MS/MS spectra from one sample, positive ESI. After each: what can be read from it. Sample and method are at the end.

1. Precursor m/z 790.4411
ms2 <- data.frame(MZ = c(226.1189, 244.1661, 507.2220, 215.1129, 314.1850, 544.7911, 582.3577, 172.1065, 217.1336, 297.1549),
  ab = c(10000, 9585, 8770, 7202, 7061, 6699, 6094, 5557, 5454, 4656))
Formula: undetermined. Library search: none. RT 4.2 min.

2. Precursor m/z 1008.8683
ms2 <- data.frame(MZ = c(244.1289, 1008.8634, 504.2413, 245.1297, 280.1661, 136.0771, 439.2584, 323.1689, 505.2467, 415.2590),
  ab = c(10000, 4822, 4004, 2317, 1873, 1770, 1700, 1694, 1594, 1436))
Formula: undetermined. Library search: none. RT 4.3 min.

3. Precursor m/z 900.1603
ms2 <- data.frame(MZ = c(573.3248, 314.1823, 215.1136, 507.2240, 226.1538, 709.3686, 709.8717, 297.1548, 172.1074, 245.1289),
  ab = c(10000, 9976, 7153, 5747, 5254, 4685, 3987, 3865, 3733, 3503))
Low-mass fragments fit 172.1074 C7H14N3O2+. Formula: undetermined. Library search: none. RT 4.3 min.

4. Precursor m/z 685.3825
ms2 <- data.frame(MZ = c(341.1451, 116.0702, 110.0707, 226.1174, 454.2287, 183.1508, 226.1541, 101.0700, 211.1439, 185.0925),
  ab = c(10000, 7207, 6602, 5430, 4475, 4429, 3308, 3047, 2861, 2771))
Low-mass fragments fit 116.0702 C5H10NO2+, 110.0707 C5H8N3+. Often a marker: 110.0707 (histidine immonium); isomers are possible. Formula: undetermined. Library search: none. RT 4.3 min.

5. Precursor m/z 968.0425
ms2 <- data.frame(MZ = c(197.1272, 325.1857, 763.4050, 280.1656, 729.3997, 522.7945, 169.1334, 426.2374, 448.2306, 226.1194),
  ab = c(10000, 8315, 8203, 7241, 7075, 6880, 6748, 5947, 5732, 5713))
Low-mass fragments fit 169.1334 C9H17N2O+. Formula: undetermined. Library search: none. RT 4.4 min.

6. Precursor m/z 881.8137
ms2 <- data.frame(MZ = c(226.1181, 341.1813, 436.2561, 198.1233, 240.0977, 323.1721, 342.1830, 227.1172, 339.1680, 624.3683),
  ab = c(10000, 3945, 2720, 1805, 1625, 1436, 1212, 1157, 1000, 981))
Formula: undetermined. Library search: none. RT 4.5 min.

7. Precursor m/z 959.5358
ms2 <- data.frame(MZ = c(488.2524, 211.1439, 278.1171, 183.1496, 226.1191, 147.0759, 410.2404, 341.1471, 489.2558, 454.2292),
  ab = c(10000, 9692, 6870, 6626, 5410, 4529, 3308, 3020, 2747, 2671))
Low-mass fragments fit 147.0759 C5H11N2O3+. Formula: undetermined. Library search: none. RT 4.9 min.

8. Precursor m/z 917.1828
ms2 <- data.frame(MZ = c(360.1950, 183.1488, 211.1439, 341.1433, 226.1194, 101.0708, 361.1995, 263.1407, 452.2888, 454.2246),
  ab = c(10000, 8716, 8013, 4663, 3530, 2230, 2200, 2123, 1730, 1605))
Low-mass fragments fit 101.0708 C4H9N2O+. Formula: undetermined. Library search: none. RT 4.9 min.

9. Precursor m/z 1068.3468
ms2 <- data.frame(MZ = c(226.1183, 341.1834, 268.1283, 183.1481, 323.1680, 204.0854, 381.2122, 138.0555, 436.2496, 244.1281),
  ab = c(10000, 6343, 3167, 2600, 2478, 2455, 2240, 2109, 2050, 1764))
Low-mass fragments fit 138.0555 C7H8NO2+. Formula: undetermined. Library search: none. RT 5.0 min.

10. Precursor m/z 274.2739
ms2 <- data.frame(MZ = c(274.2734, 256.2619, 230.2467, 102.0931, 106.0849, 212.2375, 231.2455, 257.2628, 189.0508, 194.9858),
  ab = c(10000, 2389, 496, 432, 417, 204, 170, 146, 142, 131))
The ion is C16H36NO2+. This scan alone may not settle the call. RT 5.3 min.

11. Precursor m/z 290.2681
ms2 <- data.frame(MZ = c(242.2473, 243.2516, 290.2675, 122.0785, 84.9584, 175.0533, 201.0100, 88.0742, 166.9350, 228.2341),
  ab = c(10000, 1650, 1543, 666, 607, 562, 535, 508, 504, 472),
  label = c("C15H32NO+ (loss of CH4O2)", NA, "precursor", NA, NA, NA, NA, NA, NA, NA))
The ion is C16H36NO3+. This scan alone may not settle the call. RT 5.4 min.
Candidates, with the chance of each: 0.06 16-hydroxypalmitic acid, O=C(O)CCCCCCCCCCCCCCCO as [M+NH4]+; 0.04 N,N-bis(2-hydroxyethyl)dodecan-1-amine oxide, CCCCCCCCCCCC[N+]([O-])(CCO)CCO as [M+H]+; 0.03 hydroxyhexadecanoate, CCCCCCCCCCCCCCC(O)C(=O)O as [M+NH4]+; 0.87 other

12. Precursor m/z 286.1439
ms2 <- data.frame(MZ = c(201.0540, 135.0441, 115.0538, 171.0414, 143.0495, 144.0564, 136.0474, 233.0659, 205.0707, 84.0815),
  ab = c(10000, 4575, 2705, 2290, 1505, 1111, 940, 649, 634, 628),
  label = c("C12H9O3+ (loss of C5H11N)", "C8H7O2+", "C9H7+", NA, "C10H7O+", "C10H8O+•", NA, NA, NA, "C5H10N+"))
The ion is C17H20NO3+. This scan alone may not settle the call. RT 5.5 min.

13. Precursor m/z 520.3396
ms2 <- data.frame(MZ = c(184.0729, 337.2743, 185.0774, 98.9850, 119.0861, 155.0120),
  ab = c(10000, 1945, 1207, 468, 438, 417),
  label = c("C5H15NO4P+", "C21H37O3+", NA, "H4O4P+", "C9H11+", NA))
A weak lead: LPC 18:2, C26H50NO7P, [M+H]+. This scan alone may not settle the call. RT 6.2 min.

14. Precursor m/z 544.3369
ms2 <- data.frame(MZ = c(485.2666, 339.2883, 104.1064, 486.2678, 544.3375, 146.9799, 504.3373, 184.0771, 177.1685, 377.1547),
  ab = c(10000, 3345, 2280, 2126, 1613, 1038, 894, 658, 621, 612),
  label = c("C25H42O7P+ (loss of C3H9N)", "C21H39O3+", "C5H14NO+", NA, "precursor", NA, NA, NA, NA, NA))
Best ion formula, uncertain: C28H51NO7P+. This scan alone may not settle the call. RT 6.7 min.

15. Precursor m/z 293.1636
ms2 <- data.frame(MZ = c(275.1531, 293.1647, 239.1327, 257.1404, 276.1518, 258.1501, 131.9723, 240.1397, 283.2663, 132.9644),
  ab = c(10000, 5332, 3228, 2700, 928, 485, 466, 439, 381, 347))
Losses from the precursor: H2O to 275.1531, 3 H2O to 239.1327. Formula: undetermined. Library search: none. RT 7.0 min.

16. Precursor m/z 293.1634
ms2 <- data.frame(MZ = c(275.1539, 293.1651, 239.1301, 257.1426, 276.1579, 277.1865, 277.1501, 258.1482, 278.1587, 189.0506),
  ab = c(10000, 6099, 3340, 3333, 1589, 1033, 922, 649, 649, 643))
Losses from the precursor: H2O to 275.1539, 2 H2O to 257.1426. Formula candidates: C11H25N4O3S+, score 0.15. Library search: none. RT 7.0 min.

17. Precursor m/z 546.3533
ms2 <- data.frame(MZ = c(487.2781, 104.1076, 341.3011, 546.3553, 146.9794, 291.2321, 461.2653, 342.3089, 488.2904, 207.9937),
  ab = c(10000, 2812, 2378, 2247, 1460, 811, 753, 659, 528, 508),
  label = c("C23H45NaO7P+ (loss of C3H9N)", "C5H14NO+", NA, "precursor", NA, "C19H31O2+", "C21H43NaO7P+ (loss of C5H11N)", NA, NA, NA))
A weak lead: LPC 18:0, C26H54NO7P, [M+Na]+. RT 7.1 min.

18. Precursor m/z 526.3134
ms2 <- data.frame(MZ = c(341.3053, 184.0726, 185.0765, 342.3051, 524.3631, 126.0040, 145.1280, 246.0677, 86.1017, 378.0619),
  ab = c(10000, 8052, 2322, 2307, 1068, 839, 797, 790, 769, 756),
  label = c("C21H41O3+", "C5H15NO4P+", NA, NA, NA, "CH4NO6+", NA, NA, NA, NA))
Probably LPS 18:0, C24H48NO9P, as [M+H]+. RT 7.4 min.

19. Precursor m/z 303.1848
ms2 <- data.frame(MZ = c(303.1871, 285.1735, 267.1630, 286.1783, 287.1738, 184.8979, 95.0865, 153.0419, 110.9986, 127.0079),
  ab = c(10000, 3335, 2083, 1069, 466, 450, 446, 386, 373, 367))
Losses from the precursor: H2O to 285.1735, 2 H2O to 267.1630. Formula: undetermined. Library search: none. RT 7.7 min.

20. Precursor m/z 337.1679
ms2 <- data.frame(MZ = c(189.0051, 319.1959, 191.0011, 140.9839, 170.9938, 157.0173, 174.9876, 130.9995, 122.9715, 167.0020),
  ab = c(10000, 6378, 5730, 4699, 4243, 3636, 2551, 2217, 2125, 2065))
Likely metal adduct ion. This scan alone may not settle the call. RT 8.1 min.

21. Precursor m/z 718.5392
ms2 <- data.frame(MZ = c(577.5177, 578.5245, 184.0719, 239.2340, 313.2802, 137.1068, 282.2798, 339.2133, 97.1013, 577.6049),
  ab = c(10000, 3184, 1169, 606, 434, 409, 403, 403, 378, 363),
  label = c("C37H69O4+", NA, NA, NA, NA, NA, "C18H36NO+", NA, NA, NA))
The ion is C39H77NO8P+. Likely class: Glycerophospholipids. This scan alone may not settle the call. RT 8.1 min.

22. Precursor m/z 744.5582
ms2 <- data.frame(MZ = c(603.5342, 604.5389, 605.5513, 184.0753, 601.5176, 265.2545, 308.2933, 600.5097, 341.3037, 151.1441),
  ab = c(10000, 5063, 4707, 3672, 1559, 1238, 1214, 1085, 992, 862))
Formula: undetermined. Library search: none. RT 8.2 min.

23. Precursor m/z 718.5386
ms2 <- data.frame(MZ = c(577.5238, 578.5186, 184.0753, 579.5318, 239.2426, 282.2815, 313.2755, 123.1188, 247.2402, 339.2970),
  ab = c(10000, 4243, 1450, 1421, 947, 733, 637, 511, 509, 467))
The ion is C39H77NO8P+. This scan alone may not settle the call. RT 8.7 min.

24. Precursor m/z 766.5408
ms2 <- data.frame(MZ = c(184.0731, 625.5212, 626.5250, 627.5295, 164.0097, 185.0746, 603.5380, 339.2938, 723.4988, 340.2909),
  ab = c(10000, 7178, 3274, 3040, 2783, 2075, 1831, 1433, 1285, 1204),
  label = c("C5H15NO4P+", NA, NA, NA, "C4H7NO4P+", NA, "C42H69NO+•", NA, NA, NA))
Best ion formula, uncertain: C43H77NO8P+. Likely class: Glycerophospholipids. This scan alone may not settle the call. RT 8.8 min.

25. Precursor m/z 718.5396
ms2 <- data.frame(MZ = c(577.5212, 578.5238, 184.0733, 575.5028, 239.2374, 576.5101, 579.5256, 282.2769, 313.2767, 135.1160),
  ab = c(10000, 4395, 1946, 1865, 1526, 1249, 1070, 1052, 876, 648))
The ion is C39H77NO8P+. RT 8.9 min.

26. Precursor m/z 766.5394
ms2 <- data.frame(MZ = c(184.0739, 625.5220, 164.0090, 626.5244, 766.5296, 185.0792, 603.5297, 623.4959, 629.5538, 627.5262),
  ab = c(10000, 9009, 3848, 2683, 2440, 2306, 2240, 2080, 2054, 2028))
Best ion formula, uncertain: C43H77NO8P+. RT 9.2 min.

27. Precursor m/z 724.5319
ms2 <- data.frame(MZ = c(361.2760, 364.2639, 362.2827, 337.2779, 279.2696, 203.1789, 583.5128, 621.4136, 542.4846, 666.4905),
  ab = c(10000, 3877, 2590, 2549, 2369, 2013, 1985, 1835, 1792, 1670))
Losses from the precursor: C2H8NO4P to 583.5128. Formula: undetermined. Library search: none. RT 9.2 min.

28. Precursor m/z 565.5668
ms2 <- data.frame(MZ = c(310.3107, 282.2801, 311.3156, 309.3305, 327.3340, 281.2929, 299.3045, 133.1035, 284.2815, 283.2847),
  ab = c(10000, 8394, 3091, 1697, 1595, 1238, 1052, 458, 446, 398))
The ion is C36H73N2O2+. This scan alone may not settle the call. RT 9.3 min.

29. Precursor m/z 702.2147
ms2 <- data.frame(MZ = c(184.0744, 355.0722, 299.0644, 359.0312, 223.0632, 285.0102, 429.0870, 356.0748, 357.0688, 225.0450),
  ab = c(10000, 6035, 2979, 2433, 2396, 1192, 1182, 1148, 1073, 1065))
Likely siloxane background ion. RT 9.5 min.

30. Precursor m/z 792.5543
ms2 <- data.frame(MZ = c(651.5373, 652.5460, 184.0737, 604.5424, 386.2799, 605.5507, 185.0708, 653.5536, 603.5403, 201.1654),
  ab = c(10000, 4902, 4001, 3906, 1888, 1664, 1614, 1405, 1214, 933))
The ion is C45H79NO8P+. RT 9.7 min.

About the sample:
Species: Homo sapiens
MS platform: maXis
Sample metadata: clinical group: healthy; method: positive ESI, C18 RP-UPLC, maXis Impact, 5 uL injection; extract: methanol-water (4:1); material: breast milk
Keywords: breast milk, GNPS, SEED CMI
